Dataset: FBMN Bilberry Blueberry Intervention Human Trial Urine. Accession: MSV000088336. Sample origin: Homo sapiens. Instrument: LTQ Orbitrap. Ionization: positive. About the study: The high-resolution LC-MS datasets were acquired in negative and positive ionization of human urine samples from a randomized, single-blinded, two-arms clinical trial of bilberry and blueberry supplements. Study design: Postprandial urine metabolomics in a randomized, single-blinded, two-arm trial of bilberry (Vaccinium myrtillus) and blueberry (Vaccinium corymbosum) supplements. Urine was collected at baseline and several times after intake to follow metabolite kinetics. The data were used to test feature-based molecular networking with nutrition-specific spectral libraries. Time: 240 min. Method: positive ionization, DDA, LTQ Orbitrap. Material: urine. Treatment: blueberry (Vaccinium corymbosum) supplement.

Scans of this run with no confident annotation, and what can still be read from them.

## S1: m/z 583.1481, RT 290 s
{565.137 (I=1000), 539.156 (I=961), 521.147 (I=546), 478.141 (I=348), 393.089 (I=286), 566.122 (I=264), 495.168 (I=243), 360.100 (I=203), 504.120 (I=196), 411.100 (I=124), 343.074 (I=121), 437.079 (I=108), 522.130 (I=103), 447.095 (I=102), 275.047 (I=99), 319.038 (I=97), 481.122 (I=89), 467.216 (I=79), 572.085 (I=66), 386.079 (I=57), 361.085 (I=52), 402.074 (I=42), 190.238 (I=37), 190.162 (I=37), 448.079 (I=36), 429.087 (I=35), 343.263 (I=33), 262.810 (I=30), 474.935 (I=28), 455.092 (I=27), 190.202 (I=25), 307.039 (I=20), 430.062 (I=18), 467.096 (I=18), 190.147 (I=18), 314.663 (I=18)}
Neutral losses: NH3 to 566.122, H2O to 565.137. No formula scored well. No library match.

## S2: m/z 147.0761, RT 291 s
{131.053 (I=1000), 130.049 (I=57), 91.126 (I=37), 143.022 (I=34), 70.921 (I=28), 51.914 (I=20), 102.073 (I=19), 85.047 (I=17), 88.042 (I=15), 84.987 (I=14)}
Composition C5H11N2O3+; not identified further. This scan alone may not settle the call. Some main peaks are unassigned, so the spectrum may be mixed.

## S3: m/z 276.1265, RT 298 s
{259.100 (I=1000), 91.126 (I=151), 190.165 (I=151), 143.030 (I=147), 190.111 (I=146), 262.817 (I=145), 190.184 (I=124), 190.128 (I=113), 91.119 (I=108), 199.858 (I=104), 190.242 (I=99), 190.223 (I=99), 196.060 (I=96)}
Ion formula probably C12H22NO4S+. This scan alone may not settle the call.

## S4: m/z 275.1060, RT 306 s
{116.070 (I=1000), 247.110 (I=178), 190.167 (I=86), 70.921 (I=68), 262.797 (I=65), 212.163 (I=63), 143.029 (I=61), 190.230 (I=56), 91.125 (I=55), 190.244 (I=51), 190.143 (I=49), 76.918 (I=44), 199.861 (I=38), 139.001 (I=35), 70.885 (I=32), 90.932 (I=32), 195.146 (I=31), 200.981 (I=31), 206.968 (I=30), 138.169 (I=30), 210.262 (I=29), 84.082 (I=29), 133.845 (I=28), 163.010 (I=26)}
C11H19N2O4S+; most likely C11H18N2O4S as [M+H]+. No structure assigned. This scan alone may not settle the call. Confidence 0.85.
Candidates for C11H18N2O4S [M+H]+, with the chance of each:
0.14 CSCCC(NC=O)C(=O)N1CCCC1C(=O)O (in silico)
0.86 other
Peaks:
247.110 = C10H19N2O3S+ (loss of CO)
116.070 = C5H10NO2+

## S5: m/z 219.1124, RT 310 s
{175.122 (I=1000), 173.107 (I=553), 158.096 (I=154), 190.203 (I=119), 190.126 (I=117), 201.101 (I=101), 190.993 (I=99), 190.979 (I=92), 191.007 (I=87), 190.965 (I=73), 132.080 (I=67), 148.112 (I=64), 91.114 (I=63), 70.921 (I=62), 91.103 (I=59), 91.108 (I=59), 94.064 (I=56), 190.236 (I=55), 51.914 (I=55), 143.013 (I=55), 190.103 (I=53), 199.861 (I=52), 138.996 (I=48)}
C12H15N2O2+; most likely C12H14N2O2 as [M+H]+. No structure assigned. Confidence 0.71.
Peaks:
175.122 = C11H15N2+ (loss of CO2)
173.107 = C11H13N2+ (loss of CH2O2)
158.096 = C11H12N+ (loss of CH3NO2)
148.112 = C10H14N+ (loss of C2HNO2)
132.080 = C9H10N+ (loss of C3H5NO2)
94.064 = C6H8N+

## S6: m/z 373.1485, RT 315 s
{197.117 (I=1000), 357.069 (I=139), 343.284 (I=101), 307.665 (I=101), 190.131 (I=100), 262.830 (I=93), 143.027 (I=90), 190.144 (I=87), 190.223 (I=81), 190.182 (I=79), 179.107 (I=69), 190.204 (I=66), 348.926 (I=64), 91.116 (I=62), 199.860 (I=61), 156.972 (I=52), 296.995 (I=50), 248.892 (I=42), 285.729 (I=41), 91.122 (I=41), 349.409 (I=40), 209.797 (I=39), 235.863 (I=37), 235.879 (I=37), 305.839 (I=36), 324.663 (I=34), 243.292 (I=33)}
Ion formula probably C17H25O9+. Confidence 0.82.
Candidates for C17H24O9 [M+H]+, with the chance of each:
0.10 Glycosylatelactone A, CCc1c(OC2OC(C(=O)O)C(O)C(O)C2O)cc(C(C)CC)oc1=O
0.90 other
Peaks:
197.117 = C11H17O3+
179.107 = C11H15O2+

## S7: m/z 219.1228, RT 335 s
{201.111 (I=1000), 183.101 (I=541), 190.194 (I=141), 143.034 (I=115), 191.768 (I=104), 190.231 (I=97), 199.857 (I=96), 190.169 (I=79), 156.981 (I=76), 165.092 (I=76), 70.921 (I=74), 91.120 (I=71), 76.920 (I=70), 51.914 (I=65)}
Ion formula probably C10H19O5+. Confidence 0.68.
Candidates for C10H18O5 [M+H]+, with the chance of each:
0.11 Catathelasmol B, OC1(COCC2(O)CCCO2)CCCO1
0.89 other
Peaks:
201.111 = C10H17O4+ (loss of H2O)
183.101 = C10H15O3+ (loss of 2 H2O)

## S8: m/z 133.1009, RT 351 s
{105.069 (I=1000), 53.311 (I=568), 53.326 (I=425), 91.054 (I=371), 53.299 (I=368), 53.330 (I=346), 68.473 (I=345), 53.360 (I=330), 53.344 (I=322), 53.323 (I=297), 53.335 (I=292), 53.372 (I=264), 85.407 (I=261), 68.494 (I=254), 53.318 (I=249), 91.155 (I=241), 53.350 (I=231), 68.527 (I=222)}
Composition C10H13+; not identified further. Some main peaks are unassigned, so the spectrum may be mixed.
